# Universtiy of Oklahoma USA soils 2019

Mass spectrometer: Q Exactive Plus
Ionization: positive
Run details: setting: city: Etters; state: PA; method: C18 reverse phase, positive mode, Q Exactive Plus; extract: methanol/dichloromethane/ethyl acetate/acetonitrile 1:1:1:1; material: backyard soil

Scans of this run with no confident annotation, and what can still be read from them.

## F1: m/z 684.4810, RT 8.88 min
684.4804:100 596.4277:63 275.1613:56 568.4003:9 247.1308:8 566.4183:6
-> Candidate ion formulas, none certain: C39H67NNaO7+ 0.11. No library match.

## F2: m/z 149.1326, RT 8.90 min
121.0287:100 149.1323:88[C11H17+ precursor] 93.0703:87[C7H9+ (loss of C4H8)] 105.0339:86 107.0860:85[C8H11+ (loss of C3H6)] 65.0394:69[C5H5+ (loss of C6H12)] 81.0705:60[C6H9+ (loss of C5H8)] 91.0547:22[C7H7+ (loss of C4H10)] 95.0496:22 121.0375:16 67.0299:16 121.1015:14[C9H13+ (loss of C2H4)]
-> The ion is C11H17+. May be an in-source fragment. Confidence 1.00.

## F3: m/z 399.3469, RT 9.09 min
321.3142:100 57.0706:76[C4H9+] 69.0705:69[C5H9+] 83.0859:65[C6H11+] 339.3251:65[C22H43O2+ (loss of C2H4O2)] 71.0861:52[C5H11+] 55.0550:50[C4H7+] 81.0704:49[C6H9+] 95.0859:48[C7H11+] 97.1016:42[C7H13+] 121.1015:33[C9H13+] 109.1016:32[C8H13+] 85.1016:31[C6H13+] 303.3037:30 67.0550:30[C5H7+] 93.0700:23[C7H9+] 135.1169:21[C10H15+] 149.1327:21[C11H17+] 79.0548:20[C6H7+] 107.0858:17[C8H11+] 123.1170:15[C9H15+] 97.0653:15[C6H9O+] 111.1172:14[C8H15+] 213.1838:11 111.0805:8[C7H11O+] 139.1118:8[C9H15O+] 125.0964:8[C8H13O+] 185.1541:7[C11H21O2+] 255.2325:7[C16H31O2+] 171.1381:6[C10H19O2+] 163.1480:6[C12H19+] 269.2469:6[C17H33O2+] 199.1693:6[C12H23O2+] 61.0292:6[C2H5O2+] 177.1631:5 205.1955:4[C15H25+]
-> C24H47O4+; most likely C24H46O4 as [M+H]+. No structure assigned. Confidence 0.82.
Chance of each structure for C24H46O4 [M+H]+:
  Dilauroyl peroxide, CCCCCCCCCCCC(=O)OOC(=O)CCCCCCCCCCC 7%
  CCCCCCCCCCCCCCCCC(C)(O)CC1(C)OC(=O)CC1O 4%
  other 89%

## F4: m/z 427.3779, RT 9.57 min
57.0706:100[C4H9+] 349.3466:92[C24H45O+ (loss of C2H6O3)] 69.0705:76[C5H9+] 71.0861:70[C5H11+] 95.0860:65[C7H11+] 81.0703:64[C6H9+] 83.0859:55[C6H11+] 409.3456:53 97.1015:50[C7H13+] 55.0550:47[C4H7+] 109.1014:41[C8H13+] 85.1014:39[C6H13+] 367.3566:38[C24H47O2+ (loss of C2H4O2)] 135.1166:31[C10H15+] 149.1321:30[C11H17+] 107.0858:26[C8H11+] 173.0962:26 67.0548:25[C5H7+] 121.1013:23[C9H13+] 93.0702:23[C7H9+] 331.3347:21 79.0547:19[C6H7+] 163.1478:11[C12H19+] 123.1169:10[C9H15+] 125.0960:8[C8H13O+] 139.1108:8 119.0854:8[C9H11+] 269.1875:8 61.0291:8[C2H5O2+] 111.0807:7[C7H11O+] 157.1227:7[C9H17O2+] 255.2305:7 269.2488:7[C17H33O2+] 177.1626:6 111.1170:6[C8H15+] 153.1276:6[C10H17O+]
-> Tentatively the lipid MG 23:0;O (C26H52O5, [M+H-H2O]+). Confidence 0.57.

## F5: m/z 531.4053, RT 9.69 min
177.0546:100[C10H9O3+] 145.0283:46[C9H5O2+] 117.0337:19[C8H5O+] 149.0598:12[C9H9O2+] 89.0390:7[C7H5+] 186.0550:7
-> Best ion formula, uncertain: C33H55O5+. Confidence 0.86.

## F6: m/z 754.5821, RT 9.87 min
276.2681:100[C19H34N+] 556.5077:59 280.2634:53[C18H34NO+] 81.0703:49[C6H9+] 69.0704:45[C5H9+] 538.4990:45 95.0859:42[C7H11+] 55.0549:38[C4H7+] 67.0549:31[C5H7+] 79.0547:30[C6H7+] 574.5179:30 83.0859:29[C6H11+] 91.0546:27[C7H7+] 105.0703:27[C8H9+] 259.2417:26[C19H31+] 107.0858:23[C8H11+] 93.0703:22[C7H9+] 96.0811:21[C6H10N+] 119.0855:21[C9H11+] 109.1011:20[C8H13+] 108.0810:20[C7H10N+] 394.3307:20[C24H44NO3+] 133.1012:19[C10H13+] 510.5015:17 147.1165:17[C11H15+] 94.0653:15[C6H8N+] 558.5222:15 121.1010:14[C9H13+] 376.3192:14 57.0707:14[C4H9+] 135.1173:11[C10H15+] 97.1013:9[C7H13+] 736.5634:8 95.0495:7[C6H7O+] 71.0861:7[C5H11+] 56.0502:6[C3H6N+]
-> C43H80NO9+; most likely C43H79NO9 as [M+H]+. No structure assigned. Confidence 0.89.

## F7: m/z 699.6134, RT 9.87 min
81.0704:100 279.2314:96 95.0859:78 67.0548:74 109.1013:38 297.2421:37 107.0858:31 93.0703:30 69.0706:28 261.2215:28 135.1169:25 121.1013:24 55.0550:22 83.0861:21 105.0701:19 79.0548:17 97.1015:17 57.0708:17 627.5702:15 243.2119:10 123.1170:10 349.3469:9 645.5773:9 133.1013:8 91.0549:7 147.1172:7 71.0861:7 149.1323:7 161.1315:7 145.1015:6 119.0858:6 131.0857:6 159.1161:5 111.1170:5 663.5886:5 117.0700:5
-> Candidate ion formulas, none certain: C42H83O7+ 0.89. Top candidate: [M+H]+ of C42H82O7. Under C42H83O7+: fragments: 627.5702 C42H75O3+, 349.3469 C24H45O+, 297.2421 C18H33O3+, 279.2314 C18H31O2+, 261.2215 C18H29O+, 243.2119 C18H27+, 149.1323 C11H17+, 147.1172 C11H15+, 145.1015 C11H13+, 135.1169 C10H15+, 133.1013 C10H13+, 131.0857 C10H11+, 123.1170 C9H15+, 121.1013 C9H13+, 119.0858 C9H11+, 117.0700 C9H9+, 111.1170 C8H15+, 109.1013 C8H13+, 107.0858 C8H11+, 105.0701 C8H9+, 97.1015 C7H13+, 95.0859 C7H11+, 93.0703 C7H9+, 91.0549 C7H7+, 83.0861 C6H11+, 81.0704 C6H9+, 79.0548 C6H7+, 71.0861 C5H11+, 69.0706 C5H9+, 67.0548 C5H7+, 57.0708 C4H9+, 55.0550 C4H7+. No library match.

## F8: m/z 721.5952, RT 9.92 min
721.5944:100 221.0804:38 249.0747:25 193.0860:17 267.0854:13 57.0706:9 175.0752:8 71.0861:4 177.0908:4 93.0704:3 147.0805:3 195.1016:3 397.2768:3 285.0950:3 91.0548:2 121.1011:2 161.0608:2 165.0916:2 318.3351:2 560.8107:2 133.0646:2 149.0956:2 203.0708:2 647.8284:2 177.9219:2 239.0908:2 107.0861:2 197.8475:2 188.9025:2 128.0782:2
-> Small ions: 121.1011 C9H13+, 93.0704 C7H9+, 91.0548 C7H7+, 71.0861 C5H11+, 57.0706 C4H9+. Candidate ion formulas, none certain: C42H82NaO7+ 0.17. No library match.

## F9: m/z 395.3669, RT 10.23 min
395.3686:100[C29H47+ precursor] 95.0859:62[C7H11+] 81.0703:52[C6H9+] 109.1012:45[C8H13+] 107.0860:38[C8H11+] 121.1014:32[C9H13+] 93.0704:31[C7H9+] 149.1321:31[C11H17+] 163.1476:30[C12H19+] 123.1168:25[C9H15+] 175.1478:25[C13H19+] 135.1170:23[C10H15+] 133.1015:23[C10H13+] 161.1323:22[C12H17+] 177.1635:21[C13H21+] 69.0705:21[C5H9+] 67.0547:21[C5H7+] 119.0857:19[C9H11+] 147.1168:11[C11H15+] 105.0702:11[C8H9+] 79.0548:9[C6H7+] 83.0861:7[C6H11+] 57.0706:7[C4H9+] 231.2097:7 71.0860:7[C5H11+] 217.1964:7[C16H25+] 191.1788:6 159.1163:6[C12H15+] 124.9491:6 55.0551:6[C4H7+] 201.1634:5[C15H21+]
-> C29H47+; most likely C29H50O2 as [M+H-2H2O]+. No structure assigned. Class: Steroids and steroid derivatives. Confidence 0.78.

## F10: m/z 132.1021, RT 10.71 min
86.0969:100[C5H12N+ (loss of CH2O2)] 69.0704:8[C5H9+ (loss of CH5NO2)] 132.1019:5[C6H14NO2+ precursor]
-> C6H14NO2+; most likely C6H13NO2 as [M+H]+. No structure assigned. Class: Carboxylic acids and derivatives. Confidence 0.87.
Chance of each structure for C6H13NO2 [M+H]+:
  Leucine, CC(C)CC(N)C(=O)O 27%
  Norleucine, CCCCC(N)C(=O)O 5%
  other 68%

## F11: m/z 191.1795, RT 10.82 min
149.0819:100 191.1793:73[C14H23+ precursor] 95.0859:70[C7H11+ (loss of C7H12)] 135.1168:67[C10H15+ (loss of C4H8)] 121.1013:62[C9H13+ (loss of C5H10)] 107.0857:38[C8H11+ (loss of C6H12)] 93.0701:27[C7H9+ (loss of C7H14)] 109.1014:27[C8H13+ (loss of C6H10)] 69.0705:26[C5H9+] 109.0761:25 150.1026:21 148.0867:18 174.1021:15 81.0704:15[C6H9+] 67.0296:14 83.0860:13[C6H11+] 119.0855:13[C9H11+ (loss of C5H12)] 149.1320:13[C11H17+ (loss of C3H6)] 68.0501:12 67.0548:12[C5H7+] 122.0715:12 108.9043:12 151.1102:11 91.0545:11[C7H7+] 79.0547:11[C6H7+] 108.0557:11 55.0551:10[C4H7+] 95.0608:10 83.0608:10 150.0663:9 107.0605:7 56.0502:6 81.0452:6 97.0765:6 136.0867:6 124.0868:5
-> The ion is C14H23+. Confidence 0.92.

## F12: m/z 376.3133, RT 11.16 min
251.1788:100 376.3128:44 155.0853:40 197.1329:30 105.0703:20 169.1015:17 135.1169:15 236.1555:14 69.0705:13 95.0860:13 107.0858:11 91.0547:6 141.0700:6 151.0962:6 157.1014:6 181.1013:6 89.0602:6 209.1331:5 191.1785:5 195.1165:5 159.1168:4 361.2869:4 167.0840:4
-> Small ions: 169.1015 C13H13+, 157.1014 C12H13+, 155.0853 C12H11+, 141.0700 C11H9+, 135.1169 C10H15+, 107.0858 C8H11+, 105.0703 C8H9+, 95.0860 C7H11+, 91.0547 C7H7+, 89.0602 C4H9O2+, 69.0705 C5H9+. No confident formula. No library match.
